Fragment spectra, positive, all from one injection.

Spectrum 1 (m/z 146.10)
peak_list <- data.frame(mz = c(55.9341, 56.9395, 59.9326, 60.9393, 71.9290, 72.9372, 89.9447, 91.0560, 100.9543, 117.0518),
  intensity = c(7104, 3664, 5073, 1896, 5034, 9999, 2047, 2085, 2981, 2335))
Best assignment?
Likely inorganic or metal-containing ion. (p = 0.80). Retention time: 5.6 min.

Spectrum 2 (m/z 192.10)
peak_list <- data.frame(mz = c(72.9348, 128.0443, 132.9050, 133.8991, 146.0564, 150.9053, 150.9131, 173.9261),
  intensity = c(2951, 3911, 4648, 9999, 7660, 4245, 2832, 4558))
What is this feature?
Likely inorganic or metal-containing ion. A better scan would help confirm this. (p = 0.78). Retention time: 5.6 min.

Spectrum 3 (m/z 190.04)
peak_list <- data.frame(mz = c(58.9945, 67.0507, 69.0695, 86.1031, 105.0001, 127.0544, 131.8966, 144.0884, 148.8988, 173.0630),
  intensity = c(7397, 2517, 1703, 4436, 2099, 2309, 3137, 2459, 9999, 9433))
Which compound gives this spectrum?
Likely inorganic or metal-containing ion. A better scan would help confirm this. (p = 0.78). Retention time: 5.6 min.

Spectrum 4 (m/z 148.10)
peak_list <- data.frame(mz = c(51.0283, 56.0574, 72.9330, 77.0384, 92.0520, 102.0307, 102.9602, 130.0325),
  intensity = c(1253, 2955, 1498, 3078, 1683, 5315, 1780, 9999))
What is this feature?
Likely inorganic or metal-containing ion. A better scan would help confirm this. (p = 0.78). Retention time: 5.6 min.

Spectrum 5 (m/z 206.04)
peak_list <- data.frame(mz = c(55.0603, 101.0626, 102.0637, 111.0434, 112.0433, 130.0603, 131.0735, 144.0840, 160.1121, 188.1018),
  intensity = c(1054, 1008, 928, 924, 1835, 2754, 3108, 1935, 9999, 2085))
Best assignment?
Unassigned. Retention time: 5.6 min.

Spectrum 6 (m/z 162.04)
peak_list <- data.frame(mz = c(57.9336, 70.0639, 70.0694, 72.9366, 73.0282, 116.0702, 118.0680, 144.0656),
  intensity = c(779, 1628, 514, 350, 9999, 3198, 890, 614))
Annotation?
Low-mass fragments fit 73.0282 C3H5O2+. Retention time: 5.6 min.

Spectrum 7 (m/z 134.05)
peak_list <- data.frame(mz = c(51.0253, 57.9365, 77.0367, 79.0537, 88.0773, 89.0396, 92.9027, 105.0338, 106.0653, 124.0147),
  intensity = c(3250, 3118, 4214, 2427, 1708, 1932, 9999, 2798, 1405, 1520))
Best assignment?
Likely inorganic or metal-containing ion. A better scan would help confirm this. (p = 0.78). Retention time: 5.6 min.

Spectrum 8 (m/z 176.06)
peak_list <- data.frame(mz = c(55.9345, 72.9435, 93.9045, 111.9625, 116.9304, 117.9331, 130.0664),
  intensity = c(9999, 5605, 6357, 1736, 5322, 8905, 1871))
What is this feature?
Likely inorganic or metal-containing ion. A better scan would help confirm this. (p = 0.78). Retention time: 5.6 min.

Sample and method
Source: Mus musculus
Acquired on: ABI Sciex 5600 TripleTOF
This injection: treatment: none (chow diet); genotype: Ahr heterozygous (Ahr+/-); material: serum; chromatography: Reversed phase; ACQUITY UPLC BEH C18 (100 x 2.1mm,1.7um)
Dataset: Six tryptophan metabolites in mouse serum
